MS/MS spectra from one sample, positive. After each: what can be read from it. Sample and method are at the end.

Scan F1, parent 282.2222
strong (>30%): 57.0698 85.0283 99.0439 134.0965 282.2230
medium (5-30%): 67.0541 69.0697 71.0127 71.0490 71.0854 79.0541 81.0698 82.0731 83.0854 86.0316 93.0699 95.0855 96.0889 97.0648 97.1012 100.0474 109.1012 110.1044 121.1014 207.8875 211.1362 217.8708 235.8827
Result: Fragments with one fitting formula: 134.0965 C9H12N+, 121.1014 C9H13+, 109.1012 C8H13+, 97.1012 C7H13+, 95.0855 C7H11+, 93.0699 C7H9+, 83.0854 C6H11+, 81.0698 C6H9+, 79.0541 C6H7+, 71.0854 C5H11+, 71.0127 C3H3O2+, 69.0697 C5H9+, 67.0541 C5H7+, 57.0698 C4H9+. Elutes at 620 s.

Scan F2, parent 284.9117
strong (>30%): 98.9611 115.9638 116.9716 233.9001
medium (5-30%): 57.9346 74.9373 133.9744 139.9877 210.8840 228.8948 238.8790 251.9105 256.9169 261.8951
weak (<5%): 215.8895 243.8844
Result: Likely inorganic or metal-containing ion. (p = 0.80). Elutes at 621 s.

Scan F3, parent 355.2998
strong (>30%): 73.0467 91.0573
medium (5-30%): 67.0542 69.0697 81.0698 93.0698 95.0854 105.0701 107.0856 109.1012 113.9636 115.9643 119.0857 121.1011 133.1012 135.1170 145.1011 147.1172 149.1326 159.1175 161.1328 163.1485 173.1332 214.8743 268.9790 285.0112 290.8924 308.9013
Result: Fragments with one fitting formula: 173.1332 C13H17+, 163.1485 C12H19+, 161.1328 C12H17+, 159.1175 C12H15+, 149.1326 C11H17+, 147.1172 C11H15+, 145.1011 C11H13+, 135.1170 C10H15+, 121.1011 C9H13+, 119.0857 C9H11+, 109.1012 C8H13+, 107.0856 C8H11+, 105.0701 C8H9+, 95.0854 C7H11+, 93.0698 C7H9+, 81.0698 C6H9+, 69.0697 C5H9+, 67.0542 C5H7+. Elutes at 626 s.

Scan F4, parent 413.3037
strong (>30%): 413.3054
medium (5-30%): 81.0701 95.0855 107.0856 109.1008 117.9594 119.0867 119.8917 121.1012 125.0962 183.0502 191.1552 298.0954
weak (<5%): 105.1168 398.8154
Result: Ion formula probably C27H41O3+. This spectrum alone may not be enough to confirm it. Elutes at 627 s.

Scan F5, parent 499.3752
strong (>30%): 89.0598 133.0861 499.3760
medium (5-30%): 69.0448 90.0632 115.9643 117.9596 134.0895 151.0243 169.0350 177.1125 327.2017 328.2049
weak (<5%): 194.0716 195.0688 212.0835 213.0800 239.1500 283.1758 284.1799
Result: Fragments with one fitting formula: 89.0598 C4H9O2+, 69.0448 C3H5N2+. Possible markers: 89.0598 (polyethylene glycol unit). Elutes at 628 s.

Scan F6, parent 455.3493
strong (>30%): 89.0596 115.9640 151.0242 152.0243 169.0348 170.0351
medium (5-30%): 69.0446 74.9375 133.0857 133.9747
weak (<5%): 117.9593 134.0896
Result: Fragments with one fitting formula: 89.0596 C4H9O2+, 69.0446 C3H5N2+. Possible markers: 89.0596 (polyethylene glycol unit). Elutes at 629 s.

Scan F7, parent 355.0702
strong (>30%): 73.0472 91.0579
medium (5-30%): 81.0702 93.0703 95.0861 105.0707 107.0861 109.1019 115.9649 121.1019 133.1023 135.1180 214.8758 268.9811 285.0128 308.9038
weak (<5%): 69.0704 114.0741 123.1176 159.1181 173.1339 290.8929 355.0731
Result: Likely siloxane background ion. (p = 0.95). Elutes at 631 s.

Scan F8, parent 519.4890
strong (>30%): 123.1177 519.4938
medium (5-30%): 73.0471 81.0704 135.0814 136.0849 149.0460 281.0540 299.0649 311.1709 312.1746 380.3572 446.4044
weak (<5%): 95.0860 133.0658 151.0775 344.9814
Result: Fragments with one fitting formula: 135.0814 C9H11O+, 123.1177 C9H15+, 81.0704 C6H9+. Tentative formulas, best first: C33H63N2O2+ (score 0.21, explains 32%). Elutes at 633 s.

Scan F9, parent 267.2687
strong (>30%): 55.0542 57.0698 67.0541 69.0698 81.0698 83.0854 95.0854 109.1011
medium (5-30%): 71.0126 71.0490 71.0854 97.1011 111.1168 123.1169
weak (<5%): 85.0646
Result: Tentatively the lipid FOH 18:2 (C18H34O, [M+H]+). (p = 0.53). Elutes at 637 s.
Annotated peaks: 55.0542 C4H7+; 57.0698 C4H9+; 67.0541 C5H7+; 69.0698 C5H9+ (loss of C13H26O); 71.0490 C4H7O+ (loss of C14H28); 71.0854 C5H11+ (loss of C13H24O); 81.0698 C6H9+ (loss of C12H26O); 83.0854 C6H11+ (loss of C12H24O); 85.0646 C5H9O+ (loss of C13H26); 95.0854 C7H11+ (loss of C11H24O); 97.1011 C7H13+ (loss of C11H22O); 109.1011 C8H13+ (loss of C10H22O); 111.1168 C8H15+ (loss of C10H20O); 123.1169 C9H15+ (loss of C9H20O)

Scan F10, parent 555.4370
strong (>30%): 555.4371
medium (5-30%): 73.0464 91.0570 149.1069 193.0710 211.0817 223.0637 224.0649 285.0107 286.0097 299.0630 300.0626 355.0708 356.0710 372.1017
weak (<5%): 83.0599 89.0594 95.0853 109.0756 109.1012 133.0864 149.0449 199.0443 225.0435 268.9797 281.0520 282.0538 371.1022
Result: Fragments with one fitting formula: 149.1069 C9H13N2+, 109.1012 C8H13+, 109.0756 C6H9N2+, 95.0853 C7H11+, 89.0594 C4H9O2+, 83.0599 C4H7N2+. Elutes at 637 s.

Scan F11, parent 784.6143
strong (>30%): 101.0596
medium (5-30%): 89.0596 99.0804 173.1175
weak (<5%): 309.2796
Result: Fragments with one fitting formula: 173.1175 C9H17O3+, 89.0596 C4H9O2+. Elutes at 637 s.

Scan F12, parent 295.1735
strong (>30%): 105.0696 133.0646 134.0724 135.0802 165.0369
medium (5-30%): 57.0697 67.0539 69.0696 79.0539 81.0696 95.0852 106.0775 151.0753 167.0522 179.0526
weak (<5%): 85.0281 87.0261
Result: Ion formula probably C17H27O2S+. (p = 0.79). Elutes at 641 s.
Annotated peaks: 57.0697 C4H9+; 67.0539 C5H7+; 69.0696 C5H9+; 79.0539 C6H7+; 81.0696 C6H9+; 85.0281 C4H5O2+; 87.0261 C4H7S+; 95.0852 C7H11+; 105.0696 C8H9+ (loss of C9H18O2S); 133.0646 C9H9O+ (loss of C8H18OS); 134.0724 C9H10O+•; 135.0802 C9H11O+ (loss of C8H16OS); 151.0753 C9H11O2+ (loss of C8H16S); 165.0369 C9H9OS+ (loss of C8H18O); 167.0522 C9H11OS+ (loss of C8H16O); 179.0526 C10H11OS+ (loss of C7H16O)

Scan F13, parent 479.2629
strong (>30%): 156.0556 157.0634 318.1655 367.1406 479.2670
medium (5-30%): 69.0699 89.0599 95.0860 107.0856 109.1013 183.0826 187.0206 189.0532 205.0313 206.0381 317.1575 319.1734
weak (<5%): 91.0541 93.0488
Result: Fragments with one fitting formula: 109.1013 C8H13+, 107.0856 C8H11+, 95.0860 C7H11+, 89.0599 C4H9O2+, 69.0699 C5H9+. Elutes at 641 s.

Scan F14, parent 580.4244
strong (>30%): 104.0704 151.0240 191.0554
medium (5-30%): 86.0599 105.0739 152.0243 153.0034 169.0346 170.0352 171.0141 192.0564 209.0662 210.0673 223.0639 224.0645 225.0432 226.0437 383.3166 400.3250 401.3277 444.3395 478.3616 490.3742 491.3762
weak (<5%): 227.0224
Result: Fragments with one fitting formula: 104.0704 C4H10NO2+, 86.0599 C4H8NO+. Elutes at 642 s.

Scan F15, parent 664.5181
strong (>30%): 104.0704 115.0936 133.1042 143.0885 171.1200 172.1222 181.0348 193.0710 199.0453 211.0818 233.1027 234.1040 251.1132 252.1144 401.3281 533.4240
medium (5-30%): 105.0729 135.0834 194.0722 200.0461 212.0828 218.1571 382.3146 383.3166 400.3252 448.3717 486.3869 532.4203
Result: Fragments with one fitting formula: 104.0704 C4H10NO2+. Elutes at 643 s.

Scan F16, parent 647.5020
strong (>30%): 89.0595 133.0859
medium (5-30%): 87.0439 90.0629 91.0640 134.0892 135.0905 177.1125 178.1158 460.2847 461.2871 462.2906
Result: Fragments with one fitting formula: 89.0595 C4H9O2+, 87.0439 C4H7O2+. Possible markers: 89.0595 (polyethylene glycol unit). Elutes at 645 s.

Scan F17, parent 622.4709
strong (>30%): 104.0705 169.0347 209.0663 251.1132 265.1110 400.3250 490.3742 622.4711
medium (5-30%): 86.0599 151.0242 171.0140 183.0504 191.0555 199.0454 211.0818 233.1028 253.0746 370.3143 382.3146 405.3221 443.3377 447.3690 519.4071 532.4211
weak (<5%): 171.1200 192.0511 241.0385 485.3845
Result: Fragments with one fitting formula: 104.0705 C4H10NO2+, 86.0599 C4H8NO+. Elutes at 646 s.

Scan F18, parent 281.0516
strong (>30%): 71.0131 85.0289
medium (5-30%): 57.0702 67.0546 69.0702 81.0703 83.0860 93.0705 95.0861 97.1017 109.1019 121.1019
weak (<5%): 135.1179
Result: Fragments with one fitting formula: 85.0289 C4H5O2+, 71.0131 C3H3O2+, 69.0702 C5H9+, 67.0546 C5H7+, 57.0702 C4H9+. Elutes at 646 s.

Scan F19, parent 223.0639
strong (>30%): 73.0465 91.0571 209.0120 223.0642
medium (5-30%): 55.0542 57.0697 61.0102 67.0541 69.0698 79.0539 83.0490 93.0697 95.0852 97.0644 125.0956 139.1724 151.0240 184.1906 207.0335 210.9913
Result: Likely metal adduct ion. A better scan would help confirm this. (p = 0.79). Elutes at 647 s.

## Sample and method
Acquired on: Orbitrap ID-X
Run type: blank
Method: Orbitrap ID-X LC-MS/MS
Dataset: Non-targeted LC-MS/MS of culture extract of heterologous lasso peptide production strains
